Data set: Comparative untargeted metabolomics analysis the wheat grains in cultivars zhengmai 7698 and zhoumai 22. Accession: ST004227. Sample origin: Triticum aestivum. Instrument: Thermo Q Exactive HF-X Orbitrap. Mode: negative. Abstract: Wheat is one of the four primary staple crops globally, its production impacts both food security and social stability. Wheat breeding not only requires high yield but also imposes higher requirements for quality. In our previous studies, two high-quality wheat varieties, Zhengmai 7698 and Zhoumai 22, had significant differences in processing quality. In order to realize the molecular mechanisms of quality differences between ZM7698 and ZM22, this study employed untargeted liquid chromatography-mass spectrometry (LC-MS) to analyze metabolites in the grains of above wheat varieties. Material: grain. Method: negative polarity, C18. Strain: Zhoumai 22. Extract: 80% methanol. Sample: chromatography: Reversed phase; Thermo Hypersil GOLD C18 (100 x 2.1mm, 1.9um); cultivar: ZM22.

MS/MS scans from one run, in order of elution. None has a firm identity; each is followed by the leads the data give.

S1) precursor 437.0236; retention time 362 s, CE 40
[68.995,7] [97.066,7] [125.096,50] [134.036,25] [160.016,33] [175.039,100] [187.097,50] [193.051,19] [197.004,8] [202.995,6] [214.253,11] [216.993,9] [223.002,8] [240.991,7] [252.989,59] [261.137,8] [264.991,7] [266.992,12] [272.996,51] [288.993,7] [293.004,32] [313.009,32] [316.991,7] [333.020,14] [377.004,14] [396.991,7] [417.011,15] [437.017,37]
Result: Formula: undetermined. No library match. The spectrum may be mixed.

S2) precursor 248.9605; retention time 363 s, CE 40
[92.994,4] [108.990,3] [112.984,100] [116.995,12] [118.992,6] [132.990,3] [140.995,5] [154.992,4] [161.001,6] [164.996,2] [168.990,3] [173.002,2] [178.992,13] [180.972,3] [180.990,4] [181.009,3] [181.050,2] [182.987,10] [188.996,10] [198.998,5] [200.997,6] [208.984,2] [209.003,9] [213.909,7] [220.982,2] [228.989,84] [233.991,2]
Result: Reads as salt cluster ion (C4O4F6Na-). A better scan would help confirm this. (p = 0.95) The spectrum may be mixed.

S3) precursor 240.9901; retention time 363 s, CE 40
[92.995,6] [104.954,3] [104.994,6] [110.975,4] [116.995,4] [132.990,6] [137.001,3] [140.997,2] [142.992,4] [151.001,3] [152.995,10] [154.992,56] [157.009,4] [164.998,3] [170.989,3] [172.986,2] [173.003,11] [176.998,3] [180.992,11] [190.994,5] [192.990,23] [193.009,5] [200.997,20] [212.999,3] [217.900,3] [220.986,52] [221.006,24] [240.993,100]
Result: Tentative composition C8H2F5O3-.

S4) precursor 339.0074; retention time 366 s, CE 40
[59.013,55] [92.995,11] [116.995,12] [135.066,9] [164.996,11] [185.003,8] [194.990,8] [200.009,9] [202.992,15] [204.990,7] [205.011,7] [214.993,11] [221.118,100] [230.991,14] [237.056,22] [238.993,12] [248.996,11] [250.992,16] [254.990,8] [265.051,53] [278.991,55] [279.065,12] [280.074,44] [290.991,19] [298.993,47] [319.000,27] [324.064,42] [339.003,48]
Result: Formula: undetermined. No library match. The spectrum may be mixed.

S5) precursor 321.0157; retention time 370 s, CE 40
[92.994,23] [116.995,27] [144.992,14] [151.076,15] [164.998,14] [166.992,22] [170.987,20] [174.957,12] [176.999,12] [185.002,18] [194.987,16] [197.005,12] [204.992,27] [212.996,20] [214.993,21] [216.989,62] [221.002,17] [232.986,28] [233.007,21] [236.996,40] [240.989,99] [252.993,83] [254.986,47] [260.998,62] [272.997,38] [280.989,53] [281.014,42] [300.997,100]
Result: Formula: undetermined. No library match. The spectrum may be mixed.

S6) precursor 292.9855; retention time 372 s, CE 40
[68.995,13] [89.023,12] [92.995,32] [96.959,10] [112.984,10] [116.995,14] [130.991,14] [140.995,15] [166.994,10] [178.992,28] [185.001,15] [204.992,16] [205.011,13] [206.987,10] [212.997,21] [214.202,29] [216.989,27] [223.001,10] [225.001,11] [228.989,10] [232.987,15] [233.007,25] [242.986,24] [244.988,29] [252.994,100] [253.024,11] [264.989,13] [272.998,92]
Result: Formula: undetermined. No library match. The spectrum may be mixed.

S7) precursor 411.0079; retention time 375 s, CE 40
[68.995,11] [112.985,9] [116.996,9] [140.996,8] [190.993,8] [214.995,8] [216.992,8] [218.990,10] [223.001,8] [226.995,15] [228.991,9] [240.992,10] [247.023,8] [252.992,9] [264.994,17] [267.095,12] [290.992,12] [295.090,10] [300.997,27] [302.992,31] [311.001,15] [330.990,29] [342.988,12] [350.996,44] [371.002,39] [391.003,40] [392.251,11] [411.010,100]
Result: Formula: undetermined. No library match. The spectrum may be mixed.

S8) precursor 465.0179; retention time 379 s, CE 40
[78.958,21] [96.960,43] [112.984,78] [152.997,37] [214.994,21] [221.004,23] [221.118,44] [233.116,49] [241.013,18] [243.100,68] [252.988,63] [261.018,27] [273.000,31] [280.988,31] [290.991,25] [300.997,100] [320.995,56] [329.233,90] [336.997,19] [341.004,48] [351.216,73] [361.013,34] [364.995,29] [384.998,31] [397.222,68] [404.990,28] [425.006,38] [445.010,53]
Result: Mass differences fit HF to 445.010. Formula: undetermined. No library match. The spectrum may be mixed.

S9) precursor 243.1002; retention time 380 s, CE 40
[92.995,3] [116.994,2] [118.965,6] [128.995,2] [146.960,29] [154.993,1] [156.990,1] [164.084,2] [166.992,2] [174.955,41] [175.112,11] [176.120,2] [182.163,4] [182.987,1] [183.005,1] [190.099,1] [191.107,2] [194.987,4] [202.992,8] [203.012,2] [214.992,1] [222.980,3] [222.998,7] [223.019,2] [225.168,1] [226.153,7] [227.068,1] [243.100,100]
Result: Tentative composition C13H16NaO3-. This ion alone may not settle the call. The spectrum may be mixed.

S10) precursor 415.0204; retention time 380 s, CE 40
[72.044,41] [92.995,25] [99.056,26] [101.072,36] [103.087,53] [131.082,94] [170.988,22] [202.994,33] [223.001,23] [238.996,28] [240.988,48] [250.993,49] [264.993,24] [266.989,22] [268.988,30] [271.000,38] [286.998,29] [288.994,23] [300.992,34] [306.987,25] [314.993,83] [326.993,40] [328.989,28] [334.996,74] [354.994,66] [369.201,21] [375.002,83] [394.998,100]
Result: Formula: undetermined. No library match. The spectrum may be mixed.

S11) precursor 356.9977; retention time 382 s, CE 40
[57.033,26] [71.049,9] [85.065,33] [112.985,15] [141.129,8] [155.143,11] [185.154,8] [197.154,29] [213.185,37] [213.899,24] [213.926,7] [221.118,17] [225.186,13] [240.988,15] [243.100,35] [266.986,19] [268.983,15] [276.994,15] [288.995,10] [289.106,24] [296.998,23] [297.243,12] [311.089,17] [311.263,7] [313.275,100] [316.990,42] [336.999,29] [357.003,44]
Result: Formula: undetermined. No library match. The spectrum may be mixed.

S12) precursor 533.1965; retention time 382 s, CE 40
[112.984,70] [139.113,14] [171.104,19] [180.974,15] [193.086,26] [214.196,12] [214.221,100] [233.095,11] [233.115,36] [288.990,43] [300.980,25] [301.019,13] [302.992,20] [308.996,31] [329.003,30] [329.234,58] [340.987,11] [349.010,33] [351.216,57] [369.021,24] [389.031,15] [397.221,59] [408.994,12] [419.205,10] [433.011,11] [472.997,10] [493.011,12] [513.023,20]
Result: Formula: undetermined. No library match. The spectrum may be mixed.

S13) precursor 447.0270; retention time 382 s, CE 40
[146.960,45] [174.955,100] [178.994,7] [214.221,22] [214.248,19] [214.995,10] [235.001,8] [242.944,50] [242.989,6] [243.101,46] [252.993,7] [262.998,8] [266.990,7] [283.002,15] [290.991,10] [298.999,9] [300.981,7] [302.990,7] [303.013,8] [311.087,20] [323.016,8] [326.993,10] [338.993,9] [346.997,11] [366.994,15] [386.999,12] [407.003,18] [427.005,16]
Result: Tentative formulas, best first: C19H14BrF2N4O2-, score 0.18. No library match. The spectrum may be mixed.

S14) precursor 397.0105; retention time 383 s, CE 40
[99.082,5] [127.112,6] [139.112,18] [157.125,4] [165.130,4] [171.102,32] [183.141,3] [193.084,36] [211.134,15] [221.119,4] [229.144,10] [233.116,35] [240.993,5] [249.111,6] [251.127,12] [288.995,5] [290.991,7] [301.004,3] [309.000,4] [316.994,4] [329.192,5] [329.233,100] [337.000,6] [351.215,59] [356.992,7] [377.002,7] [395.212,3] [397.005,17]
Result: Formula: undetermined. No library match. The spectrum may be mixed.

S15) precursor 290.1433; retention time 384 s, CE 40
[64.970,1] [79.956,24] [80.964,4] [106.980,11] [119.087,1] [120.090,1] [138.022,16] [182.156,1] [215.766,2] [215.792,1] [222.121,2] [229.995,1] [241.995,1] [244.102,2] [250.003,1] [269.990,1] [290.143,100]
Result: Tentative formulas, best first: C13H24NO4S-, score 0.66. Top candidate: [M-H]- of C13H25NO4S. If C13H24NO4S-: assigned ions: 138.022 C3H8NO3S-, 106.980 C2H3O3S-, 80.964 HO3S-. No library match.

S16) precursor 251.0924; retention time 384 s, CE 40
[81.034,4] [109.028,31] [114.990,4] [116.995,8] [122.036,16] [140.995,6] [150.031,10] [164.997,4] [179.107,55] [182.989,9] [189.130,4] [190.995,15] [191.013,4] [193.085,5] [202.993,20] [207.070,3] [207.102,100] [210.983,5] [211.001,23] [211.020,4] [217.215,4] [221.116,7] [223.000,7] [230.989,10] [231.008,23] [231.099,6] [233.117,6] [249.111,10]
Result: Composition C13H15O5-; not identified further. The spectrum may be mixed.

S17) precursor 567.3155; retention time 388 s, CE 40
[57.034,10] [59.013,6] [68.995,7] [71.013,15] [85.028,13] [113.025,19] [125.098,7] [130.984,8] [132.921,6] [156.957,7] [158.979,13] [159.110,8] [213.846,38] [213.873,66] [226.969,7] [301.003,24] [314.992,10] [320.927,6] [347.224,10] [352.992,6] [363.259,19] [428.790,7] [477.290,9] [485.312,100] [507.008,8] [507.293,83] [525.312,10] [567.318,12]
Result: Tentative composition C28H48NaO10-. This ion alone may not settle the call.

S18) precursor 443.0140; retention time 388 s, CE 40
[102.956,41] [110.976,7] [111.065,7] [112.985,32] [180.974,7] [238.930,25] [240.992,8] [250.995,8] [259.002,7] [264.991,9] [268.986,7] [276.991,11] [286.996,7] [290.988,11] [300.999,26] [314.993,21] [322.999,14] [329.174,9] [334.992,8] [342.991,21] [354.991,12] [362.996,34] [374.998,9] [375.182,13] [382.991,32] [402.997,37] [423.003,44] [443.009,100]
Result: Mass differences fit C2H4O2 to 382.991. Formula: undetermined. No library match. The spectrum may be mixed.

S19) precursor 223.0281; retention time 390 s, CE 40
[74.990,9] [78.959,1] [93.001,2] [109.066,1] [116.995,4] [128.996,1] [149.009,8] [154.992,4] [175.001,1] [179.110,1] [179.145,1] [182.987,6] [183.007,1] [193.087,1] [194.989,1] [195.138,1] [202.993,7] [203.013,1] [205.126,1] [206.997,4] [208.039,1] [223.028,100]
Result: Tentative composition C7H11O6S-. This spectrum alone may not be enough to confirm it.
